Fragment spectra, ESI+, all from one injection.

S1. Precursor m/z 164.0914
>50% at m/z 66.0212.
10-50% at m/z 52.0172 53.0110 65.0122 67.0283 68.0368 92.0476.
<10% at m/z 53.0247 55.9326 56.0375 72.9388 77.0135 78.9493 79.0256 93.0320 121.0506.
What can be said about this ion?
Likely 6-dimethylaminopurine, CN(C)c1ncnc2nc[nH]c12 (C7H9N5, [M+H]+). (p = 0.85). Eluted at 0.6 min.
Chance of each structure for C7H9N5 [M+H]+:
  6-dimethylaminopurine, CN(C)c1ncnc2nc[nH]c12 0.85
  none of these 0.15
Peak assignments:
  52.0172 C3H2N+
  65.0122 C3HN2+
  67.0283 C3H3N2+

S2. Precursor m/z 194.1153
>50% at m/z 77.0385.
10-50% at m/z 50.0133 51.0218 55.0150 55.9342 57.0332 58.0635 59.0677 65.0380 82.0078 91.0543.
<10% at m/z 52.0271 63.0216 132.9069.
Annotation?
The ion is C11H16NO2+. This scan alone may not settle the call. (p = 0.91). Eluted at 0.2 min.
Peak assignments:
  51.0218 C4H3+
  57.0332 C3H5O+
  58.0635 C3H8N+
  63.0216 C5H3+
  65.0380 C5H5+
  77.0385 C6H5+
  91.0543 C7H7+

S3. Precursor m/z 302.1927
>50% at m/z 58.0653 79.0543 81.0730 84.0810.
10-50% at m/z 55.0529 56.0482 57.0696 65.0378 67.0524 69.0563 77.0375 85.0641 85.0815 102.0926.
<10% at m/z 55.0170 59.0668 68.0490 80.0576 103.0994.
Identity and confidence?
C15H28NO5+; most likely C15H27NO5 as [M+H]+. No structure assigned. (p = 0.80). Eluted at 0.7 min.
Chance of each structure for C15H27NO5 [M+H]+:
  CC1(C)CC(OC(=O)CCC(=O)O)CC(C)(C)N1CCO 0.11
  CC1(C)CC(O)CC(C)(C)N1CCOC(=O)CCC(=O)O 0.04
  none of these 0.85
Peak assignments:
  55.0170 C3H3O+
  55.0529 C4H7+
  56.0482 C3H6N+
  57.0696 C4H9+
  58.0653 C3H8N+
  65.0378 C5H5+
  67.0524 C5H7+
  68.0490 C4H6N+
  77.0375 C6H5+
  79.0543 C6H7+
  84.0810 C5H10N+
  85.0641 C5H9O+
  102.0926 C5H12NO+

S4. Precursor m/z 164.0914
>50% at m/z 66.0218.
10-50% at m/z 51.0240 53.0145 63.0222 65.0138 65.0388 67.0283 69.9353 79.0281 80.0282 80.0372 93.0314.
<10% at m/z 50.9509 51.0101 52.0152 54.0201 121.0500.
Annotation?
Likely 6-dimethylaminopurine, CN(C)c1ncnc2nc[nH]c12 (C7H9N5, [M+H]+). (p = 0.82). Eluted at 0.6 min.
Chance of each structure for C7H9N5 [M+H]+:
  6-dimethylaminopurine, CN(C)c1ncnc2nc[nH]c12 0.82
  none of these 0.18
Peak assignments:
  51.0240 C4H3+
  53.0145 C2HN2+
  65.0138 C3HN2+
  67.0283 C3H3N2+
  79.0281 C4H3N2+
  121.0500 C5H5N4+

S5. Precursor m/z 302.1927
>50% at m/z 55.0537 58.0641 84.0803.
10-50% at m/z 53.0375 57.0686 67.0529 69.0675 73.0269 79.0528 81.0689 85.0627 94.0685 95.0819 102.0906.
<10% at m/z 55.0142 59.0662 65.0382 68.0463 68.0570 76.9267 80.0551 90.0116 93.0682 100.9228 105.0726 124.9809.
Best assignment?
C15H28NO5+; most likely C15H27NO5 as [M+H]+. No structure assigned. (p = 0.80). Eluted at 0.7 min.
Chance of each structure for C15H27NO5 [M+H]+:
  CC1(C)CC(OC(=O)CCC(=O)O)CC(C)(C)N1CCO 0.11
  CC1(C)CC(O)CC(C)(C)N1CCOC(=O)CCC(=O)O 0.04
  none of these 0.85
Peak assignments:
  53.0375 C4H5+
  55.0537 C4H7+
  57.0686 C4H9+
  58.0641 C3H8N+
  65.0382 C5H5+
  67.0529 C5H7+
  73.0269 C3H5O2+
  79.0528 C6H7+
  81.0689 C6H9+
  84.0803 C5H10N+
  93.0682 C7H9+
  102.0906 C5H12NO+

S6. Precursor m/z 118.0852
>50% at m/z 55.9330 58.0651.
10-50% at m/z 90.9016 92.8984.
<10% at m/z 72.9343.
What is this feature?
Best ion formula, uncertain: C5H12NO2+. Some main peaks are unassigned, so the spectrum may be mixed. Eluted at 0.4 min.

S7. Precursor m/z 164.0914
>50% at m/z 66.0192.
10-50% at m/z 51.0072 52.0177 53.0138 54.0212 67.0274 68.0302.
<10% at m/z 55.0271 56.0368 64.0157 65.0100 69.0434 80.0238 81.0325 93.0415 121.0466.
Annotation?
The ion is C7H10N5+. This scan alone may not settle the call. Some main peaks are unassigned, so the spectrum may be mixed. Eluted at 0.6 min.

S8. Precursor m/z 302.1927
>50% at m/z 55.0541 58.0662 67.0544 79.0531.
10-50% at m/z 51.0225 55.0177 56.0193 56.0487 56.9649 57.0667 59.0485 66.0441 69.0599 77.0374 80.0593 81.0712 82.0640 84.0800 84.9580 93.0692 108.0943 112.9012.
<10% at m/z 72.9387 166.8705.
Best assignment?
C15H28NO5+; most likely C15H27NO5 as [M+H]+. No structure assigned. (p = 0.77). Eluted at 0.8 min.
Chance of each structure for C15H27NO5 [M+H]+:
  CC1(C)CC(OC(=O)CCC(=O)O)CC(C)(C)N1CCO 0.11
  CC1(C)CC(O)CC(C)(C)N1CCOC(=O)CCC(=O)O 0.04
  none of these 0.85
Peak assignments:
  51.0225 C4H3+
  55.0177 C3H3O+
  55.0541 C4H7+
  56.0487 C3H6N+
  58.0662 C3H8N+
  59.0485 C3H7O+
  67.0544 C5H7+
  77.0374 C6H5+
  79.0531 C6H7+
  81.0712 C6H9+
  82.0640 C5H8N+
  84.0800 C5H10N+
  93.0692 C7H9+

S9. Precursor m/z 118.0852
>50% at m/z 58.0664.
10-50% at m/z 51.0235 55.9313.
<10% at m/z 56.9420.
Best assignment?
Best ion formula, uncertain: C5H12NO2+. (p = 0.86). Eluted at 0.1 min.
Peak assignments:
  51.0235 C4H3+
  58.0664 C3H8N+

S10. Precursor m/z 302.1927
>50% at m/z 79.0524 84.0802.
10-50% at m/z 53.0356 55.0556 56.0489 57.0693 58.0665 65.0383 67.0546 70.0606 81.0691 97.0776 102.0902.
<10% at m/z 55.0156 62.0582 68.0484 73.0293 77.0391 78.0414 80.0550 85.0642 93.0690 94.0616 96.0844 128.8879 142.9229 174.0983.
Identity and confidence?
C15H28NO5+; most likely C15H27NO5 as [M+H]+. No structure assigned. (p = 0.79). Eluted at 0.7 min.
Chance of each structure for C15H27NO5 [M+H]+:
  CC1(C)CC(OC(=O)CCC(=O)O)CC(C)(C)N1CCO 0.11
  CC1(C)CC(O)CC(C)(C)N1CCOC(=O)CCC(=O)O 0.04
  none of these 0.85
Peak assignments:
  55.0556 C4H7+
  56.0489 C3H6N+
  57.0693 C4H9+
  58.0665 C3H8N+
  62.0582 C2H8NO+
  65.0383 C5H5+
  67.0546 C5H7+
  68.0484 C4H6N+
  73.0293 C3H5O2+
  77.0391 C6H5+
  79.0524 C6H7+
  81.0691 C6H9+
  84.0802 C5H10N+
  85.0642 C5H9O+
  93.0690 C7H9+
  102.0902 C5H12NO+

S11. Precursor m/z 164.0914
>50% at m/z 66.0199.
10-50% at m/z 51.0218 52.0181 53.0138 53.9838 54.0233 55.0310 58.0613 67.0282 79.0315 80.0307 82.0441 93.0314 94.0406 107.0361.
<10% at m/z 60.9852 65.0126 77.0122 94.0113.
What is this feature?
C7H10N5+; most likely C7H9N5 as [M+H]+. No structure assigned. (p = 0.76). Eluted at 0.6 min.
Chance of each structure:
  6-dimethylaminopurine, CN(C)c1ncnc2nc[nH]c12 as [M+H]+ 0.39
  3-ethyl-[1,2,4]triazolo[4,3-b]pyridazin-8-amine, CCc1nnc2c(N)ccnn12 as [M+H]+ 0.05
  3,9-dimethyladenine, Cn1cnc2c(N)nc[n+](C)c21 as [M]+ 0.04
  none of these 0.52
Peak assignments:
  51.0218 C4H3+
  52.0181 C3H2N+
  53.0138 C2HN2+
  65.0126 C3HN2+
  67.0282 C3H3N2+
  77.0122 C4HN2+
  94.0406 C4H4N3+
  107.0361 C4H3N4+

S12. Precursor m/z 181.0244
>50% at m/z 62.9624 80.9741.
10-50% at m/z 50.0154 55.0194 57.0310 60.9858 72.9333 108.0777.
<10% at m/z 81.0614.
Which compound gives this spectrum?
Best ion formula, uncertain: C5H10O5P+. This scan alone may not settle the call. (p = 0.69). Eluted at 0.6 min.
Peak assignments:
  80.9741 H2O3P+

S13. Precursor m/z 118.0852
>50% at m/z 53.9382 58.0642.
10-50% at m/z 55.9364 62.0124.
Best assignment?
Best ion formula, uncertain: C5H12NO2+. Some main peaks are unassigned, so the spectrum may be mixed. Eluted at 0.7 min.

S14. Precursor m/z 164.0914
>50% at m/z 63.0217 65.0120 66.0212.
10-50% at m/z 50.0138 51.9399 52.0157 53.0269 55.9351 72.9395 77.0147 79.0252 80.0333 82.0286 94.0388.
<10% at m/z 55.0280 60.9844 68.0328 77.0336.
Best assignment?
Likely 6-dimethylaminopurine, CN(C)c1ncnc2nc[nH]c12 (C7H9N5, [M+H]+). This scan alone may not settle the call. (p = 0.82). Eluted at 0.6 min.
Chance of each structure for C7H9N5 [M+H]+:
  6-dimethylaminopurine, CN(C)c1ncnc2nc[nH]c12 0.82
  none of these 0.18
Peak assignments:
  55.0280 C2H3N2+
  65.0120 C3HN2+
  77.0147 C4HN2+
  94.0388 C4H4N3+

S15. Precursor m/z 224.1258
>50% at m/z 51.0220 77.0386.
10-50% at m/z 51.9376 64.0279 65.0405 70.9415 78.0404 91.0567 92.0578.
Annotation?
The ion is C12H18NO3+. This scan alone may not settle the call. (p = 0.98). Eluted at 0.1 min.
Peak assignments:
  51.0220 C4H3+
  77.0386 C6H5+

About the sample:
Species: Antarctic bacteria
MS platform: Agilent QTOF
Preparation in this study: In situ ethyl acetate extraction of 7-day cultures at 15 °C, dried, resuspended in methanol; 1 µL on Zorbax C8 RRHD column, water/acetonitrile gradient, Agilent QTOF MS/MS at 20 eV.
Sample metadata: medium: ES; treatment: sodium nitroprusside (SNP)
Project: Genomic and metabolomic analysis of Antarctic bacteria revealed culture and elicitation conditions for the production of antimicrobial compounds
Tags: Metabolome, Antarctic, Bacteria
